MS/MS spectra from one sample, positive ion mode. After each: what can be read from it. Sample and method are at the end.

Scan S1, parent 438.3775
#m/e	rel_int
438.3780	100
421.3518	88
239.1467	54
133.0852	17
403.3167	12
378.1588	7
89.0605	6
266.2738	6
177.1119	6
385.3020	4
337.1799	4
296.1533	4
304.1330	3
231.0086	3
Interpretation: Ion C23H52NO6+, likely [M+NH4]+ of C23H48O6; structure open. Likely class: Organooxygen compounds. A better scan would help confirm this. (p = 0.90). Retention 107 s.
Assigned peaks: 421.3518 = C23H49O6+ loss of NH3; 438.3780 = precursor
Ranked candidates for C23H48O6 [M+NH4]+: 2-[2-[2-[2-(2-tridecoxyethoxy)ethoxy]ethoxy]ethoxy]ethanol, CCCCCCCCCCCCCOCCOCCOCCOCCOCCO: 41%; none of these: 59%

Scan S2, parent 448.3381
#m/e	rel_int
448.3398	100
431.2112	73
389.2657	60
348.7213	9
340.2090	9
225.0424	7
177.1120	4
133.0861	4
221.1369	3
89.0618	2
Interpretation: Tentative composition C25H47NNaO4+. Retention 94 s.

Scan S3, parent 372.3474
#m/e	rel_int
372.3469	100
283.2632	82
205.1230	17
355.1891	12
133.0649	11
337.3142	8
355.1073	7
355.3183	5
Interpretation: Tentatively 2-hexadecanoyloxyethyl-(2-hydroxyethyl)-dimethylazanium, CCCCCCCCCCCCCCCC(=O)OCC[N+](C)(C)CCO or a related isomer (C22H46NO3, [M]+). A better scan would help confirm this. (p = 0.63). Retention 104 s.
Assigned peaks: 283.2632 = C18H35O2+ loss of C4H11NO; 372.3469 = precursor
Ranked candidates for C22H46NO3 [M]+: 2-hexadecanoyloxyethyl-(2-hydroxyethyl)-dimethylazanium, CCCCCCCCCCCCCCCC(=O)OCC[N+](C)(C)CCO: 63%; none of these: 37%

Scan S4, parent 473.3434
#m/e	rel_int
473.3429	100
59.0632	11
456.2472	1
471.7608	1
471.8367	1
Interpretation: The ion is C24H50NaO7+. Another ion of the same compound would help confirm this. Retention 102 s.

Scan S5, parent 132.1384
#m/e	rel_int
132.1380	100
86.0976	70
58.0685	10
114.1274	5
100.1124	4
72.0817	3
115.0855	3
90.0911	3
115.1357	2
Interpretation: The ion is C7H18NO+. Retention 96 s.

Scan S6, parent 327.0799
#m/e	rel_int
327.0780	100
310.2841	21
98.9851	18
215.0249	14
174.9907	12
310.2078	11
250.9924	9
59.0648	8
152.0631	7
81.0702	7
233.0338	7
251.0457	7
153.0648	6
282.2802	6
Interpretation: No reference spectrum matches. Formula: undetermined. By mass alone: 81.0702 C6H9+. Retention 106 s.

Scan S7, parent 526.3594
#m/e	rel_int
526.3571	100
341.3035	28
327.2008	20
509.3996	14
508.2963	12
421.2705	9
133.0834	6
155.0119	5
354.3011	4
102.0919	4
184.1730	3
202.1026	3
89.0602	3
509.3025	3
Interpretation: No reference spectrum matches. Formula: undetermined. By mass alone: 102.0919 C5H12NO+, 89.0602 C4H9O2+. Retention 107 s.

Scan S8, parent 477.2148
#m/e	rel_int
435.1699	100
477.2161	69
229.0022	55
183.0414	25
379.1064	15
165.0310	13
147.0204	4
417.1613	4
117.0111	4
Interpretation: Tentative composition C22H39O7P2+. (p = 0.74). Retention 99 s.
Assigned peaks: 147.0204 = C5H8O3P+; 165.0310 = C5H10O4P+; 229.0022 = C5H11O6P2+; 379.1064 = C15H25O7P2+ loss of C7H14; 417.1613 = C19H31O6P2+ loss of C3H8O; 435.1699 = C19H33O7P2+ loss of C3H6; 477.2161 = precursor

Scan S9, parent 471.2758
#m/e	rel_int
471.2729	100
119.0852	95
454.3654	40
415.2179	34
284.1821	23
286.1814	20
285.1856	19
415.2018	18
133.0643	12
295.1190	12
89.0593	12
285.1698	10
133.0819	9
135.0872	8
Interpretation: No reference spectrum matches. Formula: undetermined. By mass alone: 119.0852 C9H11+, 89.0593 C4H9O2+. Retention 101 s.

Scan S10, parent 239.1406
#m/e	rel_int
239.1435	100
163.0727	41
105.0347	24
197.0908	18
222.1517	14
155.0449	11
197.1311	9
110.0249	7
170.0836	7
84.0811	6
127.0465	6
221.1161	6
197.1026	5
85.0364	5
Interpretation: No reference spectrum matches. Formula: undetermined. Losses from the precursor: C2H2O to 197.1311. By mass alone: 155.0449 C6H7N2O3+, 84.0811 C5H10N+. Often a marker: 84.0811 (lysine or pipecolate immonium); isomers are possible. Retention 106 s.

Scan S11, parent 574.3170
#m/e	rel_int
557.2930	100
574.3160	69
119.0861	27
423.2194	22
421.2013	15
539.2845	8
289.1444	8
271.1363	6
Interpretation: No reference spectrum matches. Formula: undetermined. Losses from the precursor: NH3 to 557.2930. By mass alone: 119.0861 C9H11+. Retention 100 s.

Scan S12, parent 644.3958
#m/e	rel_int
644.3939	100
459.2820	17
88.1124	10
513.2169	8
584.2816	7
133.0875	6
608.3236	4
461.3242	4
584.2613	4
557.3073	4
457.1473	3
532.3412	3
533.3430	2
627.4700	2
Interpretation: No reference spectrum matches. Formula: undetermined. By mass alone: 88.1124 C5H14N+. Retention 105 s.

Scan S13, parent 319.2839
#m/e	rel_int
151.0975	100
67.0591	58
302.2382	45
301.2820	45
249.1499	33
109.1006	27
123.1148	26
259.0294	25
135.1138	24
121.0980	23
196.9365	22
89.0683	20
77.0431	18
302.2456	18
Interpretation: Tentative composition C18H39O4+. Another ion of the same compound would help confirm this. Retention 106 s.

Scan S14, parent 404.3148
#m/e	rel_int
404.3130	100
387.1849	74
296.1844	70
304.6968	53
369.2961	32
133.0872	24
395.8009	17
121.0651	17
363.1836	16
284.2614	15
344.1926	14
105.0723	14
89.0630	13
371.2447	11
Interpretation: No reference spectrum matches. Formula: undetermined. By mass alone: 121.0651 C8H9O+. Retention 101 s.

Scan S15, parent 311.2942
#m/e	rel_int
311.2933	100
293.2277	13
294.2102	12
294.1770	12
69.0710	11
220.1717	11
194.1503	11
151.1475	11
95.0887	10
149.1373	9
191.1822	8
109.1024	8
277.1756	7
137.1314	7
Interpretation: Tentative composition C20H39O2+. Retention 103 s.

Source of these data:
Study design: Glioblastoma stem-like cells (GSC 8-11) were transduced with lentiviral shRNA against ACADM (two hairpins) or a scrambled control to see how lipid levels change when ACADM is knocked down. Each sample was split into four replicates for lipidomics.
Run type: pooled QC
Data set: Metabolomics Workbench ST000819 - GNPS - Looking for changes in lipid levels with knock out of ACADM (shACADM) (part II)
